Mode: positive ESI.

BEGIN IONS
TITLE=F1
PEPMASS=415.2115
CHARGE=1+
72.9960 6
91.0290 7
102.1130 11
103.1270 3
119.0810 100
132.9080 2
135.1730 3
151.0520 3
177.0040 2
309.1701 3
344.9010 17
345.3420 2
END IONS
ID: Tentative composition C24H31O6+. This scan alone may not settle the call. Much of the strong signal is not assigned to this ion. Eluted at 50.8 min.

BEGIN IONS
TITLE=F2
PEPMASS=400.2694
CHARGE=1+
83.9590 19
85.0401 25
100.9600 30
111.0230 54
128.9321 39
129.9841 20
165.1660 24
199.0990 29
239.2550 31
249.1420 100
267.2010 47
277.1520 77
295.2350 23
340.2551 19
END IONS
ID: Tentative composition C21H38NO6+. Much of the strong signal is not assigned to this ion. Eluted at 50.8 min.

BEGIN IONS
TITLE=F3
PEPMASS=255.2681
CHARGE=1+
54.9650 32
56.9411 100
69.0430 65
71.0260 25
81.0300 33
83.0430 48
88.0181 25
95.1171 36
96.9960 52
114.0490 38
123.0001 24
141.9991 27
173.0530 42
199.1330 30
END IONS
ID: Unknown. Eluted at 50.8 min.

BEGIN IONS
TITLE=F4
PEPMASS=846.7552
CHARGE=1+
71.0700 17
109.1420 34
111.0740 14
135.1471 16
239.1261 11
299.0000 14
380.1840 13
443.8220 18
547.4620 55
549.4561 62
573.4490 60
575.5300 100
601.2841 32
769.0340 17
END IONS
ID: Tentative composition C53H100NO6+. Eluted at 50.8 min.

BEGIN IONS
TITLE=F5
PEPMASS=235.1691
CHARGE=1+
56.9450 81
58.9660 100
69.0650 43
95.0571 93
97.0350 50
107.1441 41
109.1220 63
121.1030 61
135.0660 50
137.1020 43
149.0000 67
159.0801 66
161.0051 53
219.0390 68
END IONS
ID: Tentative composition C15H23O2+. Much of the strong signal is not assigned to this ion. Eluted at 50.8 min.

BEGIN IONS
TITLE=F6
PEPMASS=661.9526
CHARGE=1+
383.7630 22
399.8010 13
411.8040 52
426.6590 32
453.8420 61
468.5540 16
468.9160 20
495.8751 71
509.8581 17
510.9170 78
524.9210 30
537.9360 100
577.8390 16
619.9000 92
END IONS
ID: Likely inorganic or metal-containing ion. Eluted at 50.8 min.

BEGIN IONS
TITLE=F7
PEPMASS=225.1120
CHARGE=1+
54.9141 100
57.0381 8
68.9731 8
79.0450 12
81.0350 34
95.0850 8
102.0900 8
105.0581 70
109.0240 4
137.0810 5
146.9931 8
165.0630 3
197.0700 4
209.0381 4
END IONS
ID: Ion formula C12H17O4+; adduct and structure open. This scan alone may not settle the call. Much of the strong signal is not assigned to this ion. Eluted at 50.8 min.

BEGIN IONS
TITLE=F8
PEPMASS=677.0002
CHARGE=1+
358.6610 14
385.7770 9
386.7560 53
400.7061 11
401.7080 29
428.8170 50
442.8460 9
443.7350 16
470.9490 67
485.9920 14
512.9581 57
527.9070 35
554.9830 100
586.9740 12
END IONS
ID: Likely inorganic or metal-containing ion. Eluted at 50.8 min.

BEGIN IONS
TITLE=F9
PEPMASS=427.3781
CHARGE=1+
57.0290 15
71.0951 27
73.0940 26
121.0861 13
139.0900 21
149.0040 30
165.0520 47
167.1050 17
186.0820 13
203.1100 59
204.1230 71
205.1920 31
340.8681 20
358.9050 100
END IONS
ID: Ion formula C26H51O4+; adduct and structure open. This scan alone may not settle the call. Much of the strong signal is not assigned to this ion. Eluted at 50.8 min.

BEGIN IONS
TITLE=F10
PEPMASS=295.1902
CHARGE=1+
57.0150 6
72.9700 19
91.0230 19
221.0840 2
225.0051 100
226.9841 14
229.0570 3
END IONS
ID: Likely siloxane background ion. This scan alone may not settle the call. Eluted at 50.8 min.

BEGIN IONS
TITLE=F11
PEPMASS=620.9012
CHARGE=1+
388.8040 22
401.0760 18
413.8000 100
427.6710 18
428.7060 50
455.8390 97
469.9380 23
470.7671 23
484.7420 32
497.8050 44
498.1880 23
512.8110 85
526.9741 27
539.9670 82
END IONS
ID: Likely inorganic or metal-containing ion. Eluted at 50.8 min.

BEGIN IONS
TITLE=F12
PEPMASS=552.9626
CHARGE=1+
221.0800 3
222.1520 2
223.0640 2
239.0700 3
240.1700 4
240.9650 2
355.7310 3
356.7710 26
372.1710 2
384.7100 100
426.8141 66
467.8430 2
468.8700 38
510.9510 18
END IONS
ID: Likely inorganic or metal-containing ion. Eluted at 50.8 min.

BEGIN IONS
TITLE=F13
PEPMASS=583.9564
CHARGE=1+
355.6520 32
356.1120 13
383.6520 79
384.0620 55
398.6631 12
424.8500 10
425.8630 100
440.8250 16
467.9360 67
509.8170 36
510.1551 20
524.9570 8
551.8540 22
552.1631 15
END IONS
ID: Likely inorganic or metal-containing ion. Eluted at 50.8 min.

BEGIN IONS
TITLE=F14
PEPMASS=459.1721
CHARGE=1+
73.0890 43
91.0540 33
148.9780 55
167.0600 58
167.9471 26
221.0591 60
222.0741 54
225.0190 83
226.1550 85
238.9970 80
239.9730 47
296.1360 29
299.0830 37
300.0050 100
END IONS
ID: Unknown. Eluted at 50.8 min.

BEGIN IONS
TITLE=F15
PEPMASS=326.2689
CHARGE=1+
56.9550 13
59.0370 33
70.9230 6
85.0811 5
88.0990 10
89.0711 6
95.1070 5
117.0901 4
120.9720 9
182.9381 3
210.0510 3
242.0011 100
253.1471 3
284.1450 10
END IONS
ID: Tentative composition C19H36NO3+. This scan alone may not settle the call. Much of the strong signal is not assigned to this ion. Eluted at 50.8 min.

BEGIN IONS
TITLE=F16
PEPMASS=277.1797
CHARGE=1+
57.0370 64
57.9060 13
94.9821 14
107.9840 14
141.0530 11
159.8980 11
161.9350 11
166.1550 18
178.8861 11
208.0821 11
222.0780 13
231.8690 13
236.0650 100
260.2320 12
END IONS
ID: Tentative composition C17H25O3+. Another ion of the same compound would help confirm this. Much of the strong signal is not assigned to this ion. Eluted at 50.8 min.

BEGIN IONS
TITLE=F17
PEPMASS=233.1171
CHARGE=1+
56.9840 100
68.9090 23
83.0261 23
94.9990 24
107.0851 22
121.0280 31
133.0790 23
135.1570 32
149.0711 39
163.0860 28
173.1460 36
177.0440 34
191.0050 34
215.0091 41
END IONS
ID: No annotation. Eluted at 50.8 min.

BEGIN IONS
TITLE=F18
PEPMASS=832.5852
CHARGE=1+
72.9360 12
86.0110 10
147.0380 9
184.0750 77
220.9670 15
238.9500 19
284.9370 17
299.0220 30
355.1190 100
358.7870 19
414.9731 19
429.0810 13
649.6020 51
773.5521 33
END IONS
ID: Tentative composition C48H83NO8P+. Eluted at 50.8 min.

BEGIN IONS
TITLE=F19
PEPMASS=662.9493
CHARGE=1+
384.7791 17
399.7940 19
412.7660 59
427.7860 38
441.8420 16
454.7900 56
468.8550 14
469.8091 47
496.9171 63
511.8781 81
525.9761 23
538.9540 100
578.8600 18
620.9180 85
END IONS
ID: Likely inorganic or metal-containing ion. Eluted at 50.8 min.

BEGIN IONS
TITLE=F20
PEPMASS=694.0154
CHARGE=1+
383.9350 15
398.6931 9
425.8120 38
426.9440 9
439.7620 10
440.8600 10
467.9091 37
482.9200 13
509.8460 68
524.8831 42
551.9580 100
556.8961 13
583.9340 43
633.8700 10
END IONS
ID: Likely inorganic or metal-containing ion. Eluted at 50.8 min.

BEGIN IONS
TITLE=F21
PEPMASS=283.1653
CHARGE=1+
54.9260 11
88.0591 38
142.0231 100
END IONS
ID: Tentative composition C14H23N2O4+. This scan alone may not settle the call. Much of the strong signal is not assigned to this ion. Eluted at 50.8 min.

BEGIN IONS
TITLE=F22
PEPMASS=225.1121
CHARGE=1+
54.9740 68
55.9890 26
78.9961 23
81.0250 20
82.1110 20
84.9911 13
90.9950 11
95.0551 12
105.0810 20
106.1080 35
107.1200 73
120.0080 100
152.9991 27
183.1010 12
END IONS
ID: Ion formula C12H17O4+; adduct and structure open. This scan alone may not settle the call. Much of the strong signal is not assigned to this ion. Eluted at 50.8 min.

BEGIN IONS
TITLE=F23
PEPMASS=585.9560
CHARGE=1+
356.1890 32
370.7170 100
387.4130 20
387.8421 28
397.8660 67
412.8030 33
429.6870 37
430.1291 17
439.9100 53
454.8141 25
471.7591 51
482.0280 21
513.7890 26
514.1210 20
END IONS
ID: Likely inorganic or metal-containing ion. Eluted at 50.8 min.

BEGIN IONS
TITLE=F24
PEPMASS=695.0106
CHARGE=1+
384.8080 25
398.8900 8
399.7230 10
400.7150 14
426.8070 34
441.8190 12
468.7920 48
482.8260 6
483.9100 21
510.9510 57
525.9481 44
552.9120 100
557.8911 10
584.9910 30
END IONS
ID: Likely inorganic or metal-containing ion. Eluted at 50.8 min.

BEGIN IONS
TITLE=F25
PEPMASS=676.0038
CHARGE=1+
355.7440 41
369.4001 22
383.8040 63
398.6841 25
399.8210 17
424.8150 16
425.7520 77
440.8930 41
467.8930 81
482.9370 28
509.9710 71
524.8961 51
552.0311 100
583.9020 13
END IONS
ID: Likely inorganic or metal-containing ion. Eluted at 50.8 min.

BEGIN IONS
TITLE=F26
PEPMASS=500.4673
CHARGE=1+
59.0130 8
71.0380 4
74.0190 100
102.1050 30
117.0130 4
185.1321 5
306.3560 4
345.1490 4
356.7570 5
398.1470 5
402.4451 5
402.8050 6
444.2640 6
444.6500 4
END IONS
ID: Tentative composition C30H62NO4+. Much of the strong signal is not assigned to this ion. Eluted at 50.8 min.

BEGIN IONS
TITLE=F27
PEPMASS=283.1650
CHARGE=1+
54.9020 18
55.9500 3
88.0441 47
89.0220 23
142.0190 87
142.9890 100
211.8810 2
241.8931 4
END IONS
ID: Tentative composition C14H23N2O4+. This scan alone may not settle the call. Much of the strong signal is not assigned to this ion. Eluted at 50.8 min.

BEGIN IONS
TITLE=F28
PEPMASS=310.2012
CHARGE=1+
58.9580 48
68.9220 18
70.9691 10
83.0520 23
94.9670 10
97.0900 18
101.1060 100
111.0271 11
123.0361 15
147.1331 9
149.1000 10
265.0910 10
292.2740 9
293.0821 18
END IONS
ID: Tentative composition C17H28NO4+. This scan alone may not settle the call. Much of the strong signal is not assigned to this ion. Eluted at 50.8 min.

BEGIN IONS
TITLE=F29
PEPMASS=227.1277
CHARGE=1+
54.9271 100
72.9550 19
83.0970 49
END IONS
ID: Ion formula C12H19O4+; adduct and structure open. This scan alone may not settle the call. Much of the strong signal is not assigned to this ion. Eluted at 50.8 min.

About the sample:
Source: Homo sapiens
Instrument: Orbitrap Eclipse
This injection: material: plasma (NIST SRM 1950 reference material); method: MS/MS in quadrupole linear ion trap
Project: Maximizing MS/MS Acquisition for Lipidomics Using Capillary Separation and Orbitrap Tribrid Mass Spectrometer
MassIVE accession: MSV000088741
